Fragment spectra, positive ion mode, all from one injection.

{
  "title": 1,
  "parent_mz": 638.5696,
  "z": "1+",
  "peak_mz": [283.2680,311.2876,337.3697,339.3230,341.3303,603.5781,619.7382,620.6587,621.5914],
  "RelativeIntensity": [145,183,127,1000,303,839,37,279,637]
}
Ion formula C39H76NO5+; adduct and structure open. This scan alone may not settle the call. Some main peaks are unassigned, so the spectrum may be mixed. Retention time: 23.5 min.

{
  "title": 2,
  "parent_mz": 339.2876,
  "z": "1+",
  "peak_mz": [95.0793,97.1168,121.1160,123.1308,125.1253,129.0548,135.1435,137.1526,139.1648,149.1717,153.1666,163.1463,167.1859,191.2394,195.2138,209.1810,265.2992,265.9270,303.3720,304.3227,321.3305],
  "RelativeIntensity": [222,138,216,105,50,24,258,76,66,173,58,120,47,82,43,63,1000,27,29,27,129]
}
Best ion formula, uncertain: C21H39O3+. This scan alone may not settle the call. Some main peaks are unassigned, so the spectrum may be mixed. Retention time: 23.5 min.

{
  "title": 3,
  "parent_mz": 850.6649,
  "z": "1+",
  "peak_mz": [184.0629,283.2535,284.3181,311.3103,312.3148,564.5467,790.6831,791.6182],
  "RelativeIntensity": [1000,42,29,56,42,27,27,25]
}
Best ion formula, uncertain: C50H93NO7P+. Some main peaks are unassigned, so the spectrum may be mixed. Retention time: 22.9 min.

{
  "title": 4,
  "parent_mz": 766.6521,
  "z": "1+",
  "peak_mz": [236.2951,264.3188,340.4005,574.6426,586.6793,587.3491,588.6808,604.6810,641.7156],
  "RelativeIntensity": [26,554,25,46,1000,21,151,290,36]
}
Ion formula C46H88NO7+; adduct and structure open. This scan alone may not settle the call. Some main peaks are unassigned, so the spectrum may be mixed. Retention time: 23.6 min.

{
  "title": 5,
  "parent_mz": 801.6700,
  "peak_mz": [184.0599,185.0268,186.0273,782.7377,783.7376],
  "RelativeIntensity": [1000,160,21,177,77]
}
Best ion formula, uncertain: C46H92N2O6P+. What was isolated is the M+2 isotope of that ion. Retention time: 22.6 min.

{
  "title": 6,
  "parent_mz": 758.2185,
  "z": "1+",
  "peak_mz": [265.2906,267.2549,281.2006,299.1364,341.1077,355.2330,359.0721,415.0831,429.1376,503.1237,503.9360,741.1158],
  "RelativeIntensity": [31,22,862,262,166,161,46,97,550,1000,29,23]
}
Likely siloxane background ion. This scan alone may not settle the call. Confidence 0.93. Retention time: 22.8 min.

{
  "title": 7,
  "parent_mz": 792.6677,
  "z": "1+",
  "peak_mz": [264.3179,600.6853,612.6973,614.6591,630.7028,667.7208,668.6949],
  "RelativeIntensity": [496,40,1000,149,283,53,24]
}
Ion formula C48H90NO7+; adduct and structure open. This scan alone may not settle the call. Some main peaks are unassigned, so the spectrum may be mixed. Retention time: 23.5 min.

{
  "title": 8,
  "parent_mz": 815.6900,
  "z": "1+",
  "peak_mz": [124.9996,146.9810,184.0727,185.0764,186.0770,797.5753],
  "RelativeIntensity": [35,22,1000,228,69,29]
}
Best ion formula, uncertain: C47H94N2O6P+. What was isolated is the M+2 isotope of that ion. Confidence 0.51. Retention time: 23.0 min.

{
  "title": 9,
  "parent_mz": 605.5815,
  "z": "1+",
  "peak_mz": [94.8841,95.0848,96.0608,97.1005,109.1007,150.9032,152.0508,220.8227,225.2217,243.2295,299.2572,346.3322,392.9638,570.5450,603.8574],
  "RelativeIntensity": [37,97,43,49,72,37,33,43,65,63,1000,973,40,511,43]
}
Likely inorganic or metal-containing ion. This scan alone may not settle the call. Confidence 0.78. Retention time: 22.7 min.

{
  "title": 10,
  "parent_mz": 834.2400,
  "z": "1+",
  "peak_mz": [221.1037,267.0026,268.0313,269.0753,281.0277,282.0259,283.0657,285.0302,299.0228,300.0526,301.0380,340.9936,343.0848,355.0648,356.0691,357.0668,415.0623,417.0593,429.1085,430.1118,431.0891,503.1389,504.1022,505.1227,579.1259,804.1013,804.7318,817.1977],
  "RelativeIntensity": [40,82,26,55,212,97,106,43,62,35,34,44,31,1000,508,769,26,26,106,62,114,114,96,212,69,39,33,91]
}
Likely siloxane background ion. This scan alone may not settle the call. Confidence 0.93. Retention time: 23.6 min.

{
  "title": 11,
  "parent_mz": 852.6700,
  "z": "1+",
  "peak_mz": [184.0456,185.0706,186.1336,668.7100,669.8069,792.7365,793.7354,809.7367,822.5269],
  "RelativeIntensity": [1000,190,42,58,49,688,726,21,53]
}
Best ion formula, uncertain: C50H93NO7P+. What was isolated is the M+2 isotope of that ion. Retention time: 23.0 min.

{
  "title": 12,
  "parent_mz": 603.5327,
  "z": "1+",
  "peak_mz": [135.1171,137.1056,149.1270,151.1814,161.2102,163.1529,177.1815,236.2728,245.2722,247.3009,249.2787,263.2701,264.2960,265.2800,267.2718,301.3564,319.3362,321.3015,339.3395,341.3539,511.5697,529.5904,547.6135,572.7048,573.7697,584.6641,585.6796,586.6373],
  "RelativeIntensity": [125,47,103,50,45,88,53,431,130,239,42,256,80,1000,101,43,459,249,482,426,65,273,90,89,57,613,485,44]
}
Best ion formula, uncertain: C39H71O4+. Retention time: 23.5 min.

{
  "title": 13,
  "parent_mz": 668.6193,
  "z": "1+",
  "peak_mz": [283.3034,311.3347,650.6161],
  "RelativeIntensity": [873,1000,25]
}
Best ion formula, uncertain: C41H82NO5+. This scan alone may not settle the call. Some main peaks are unassigned, so the spectrum may be mixed. Retention time: 23.7 min.

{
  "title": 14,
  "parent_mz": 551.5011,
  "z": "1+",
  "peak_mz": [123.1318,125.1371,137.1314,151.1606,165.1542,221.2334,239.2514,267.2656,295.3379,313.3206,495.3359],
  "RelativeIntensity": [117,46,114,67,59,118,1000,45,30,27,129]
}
Ion formula C35H67O4+; adduct and structure open. This scan alone may not settle the call. Retention time: 23.2 min.

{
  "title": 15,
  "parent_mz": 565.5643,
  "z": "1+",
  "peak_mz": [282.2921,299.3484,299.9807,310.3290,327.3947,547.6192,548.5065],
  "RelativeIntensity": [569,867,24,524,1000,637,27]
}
Ion formula C36H73N2O2+; adduct and structure open. This scan alone may not settle the call. Some main peaks are unassigned, so the spectrum may be mixed. Retention time: 22.9 min.

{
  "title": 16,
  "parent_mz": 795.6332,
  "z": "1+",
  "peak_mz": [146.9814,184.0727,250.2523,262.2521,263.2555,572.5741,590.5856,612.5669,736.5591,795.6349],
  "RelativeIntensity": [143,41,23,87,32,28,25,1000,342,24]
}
C44H89N2NaO6P+; most likely C44H89N2O6P as [M+Na]+. No structure assigned. Class: Sphingolipids. Confidence 0.76. Retention time: 22.9 min.
Peak formulas, by exact mass: 146.9814 C2H5NaO4P+; 262.2521 C18H32N+; 736.5591 C41H80NNaO6P+ loss of C3H9N; 795.6349 C44H89N2NaO6P+ (precursor)

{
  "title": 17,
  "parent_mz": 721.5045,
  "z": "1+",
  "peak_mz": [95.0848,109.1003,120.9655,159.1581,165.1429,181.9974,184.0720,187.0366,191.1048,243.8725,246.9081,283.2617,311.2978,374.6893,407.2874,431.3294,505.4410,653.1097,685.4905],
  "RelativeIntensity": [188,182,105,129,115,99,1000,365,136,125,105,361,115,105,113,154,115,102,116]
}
Fragments with one fitting formula: 109.1003 C8H13+, 95.0848 C7H11+. No confident formula. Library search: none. Retention time: 23.9 min.

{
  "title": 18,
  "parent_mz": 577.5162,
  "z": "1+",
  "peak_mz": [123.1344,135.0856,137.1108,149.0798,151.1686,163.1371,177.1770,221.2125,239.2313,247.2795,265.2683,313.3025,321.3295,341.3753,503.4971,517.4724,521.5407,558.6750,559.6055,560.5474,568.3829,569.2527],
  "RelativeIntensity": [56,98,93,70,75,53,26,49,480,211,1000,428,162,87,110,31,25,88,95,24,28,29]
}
Ion formula C37H69O4+; adduct and structure open. This scan alone may not settle the call. Retention time: 23.5 min.

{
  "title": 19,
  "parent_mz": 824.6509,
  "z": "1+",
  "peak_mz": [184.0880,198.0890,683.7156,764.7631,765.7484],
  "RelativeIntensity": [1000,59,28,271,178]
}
Best ion formula, uncertain: C48H91NO7P+. This scan alone may not settle the call. Confidence 0.70. Retention time: 23.1 min.
Peak formulas, by exact mass: 198.0890 C6H17NO4P+

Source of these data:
Organism or sample type: Homo sapiens
MS platform: LTQ Velos ETD
Preparation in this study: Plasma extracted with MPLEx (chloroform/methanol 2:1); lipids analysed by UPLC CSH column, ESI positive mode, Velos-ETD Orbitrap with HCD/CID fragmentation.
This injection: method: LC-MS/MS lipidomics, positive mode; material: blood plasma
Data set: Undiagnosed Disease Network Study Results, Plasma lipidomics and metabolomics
